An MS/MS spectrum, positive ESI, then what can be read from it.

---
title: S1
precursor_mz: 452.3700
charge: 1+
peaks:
  57.070: 269  # C4H9+
  69.070: 213  # C5H9+
  71.086: 279  # C5H11+
  81.070: 271  # C6H9+
  83.086: 210  # C6H11+
  85.101: 206  # C6H13+
  95.086: 349  # C7H11+
  97.101: 190  # C7H13+
  109.101: 253  # C8H13+
  121.101: 228
  143.070: 210  # C7H11O3+
  399.326: 999  # C27H43O2+
  417.336: 383  # C27H45O3+
  435.346: 633  # C27H47O4+
ID: Tentative composition C27H50NO4+. The call may need more than this one scan. (p = 0.65). RT 349 s.

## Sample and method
Species: Homo sapiens
MS platform: Q Exactive
Preparation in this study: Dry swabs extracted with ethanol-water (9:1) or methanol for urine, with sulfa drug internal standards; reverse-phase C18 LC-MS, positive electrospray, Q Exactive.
Run details: method: C18 positive ESI, Q Exactive
Data set: Amerindians UrbanizationGradient
MassIVE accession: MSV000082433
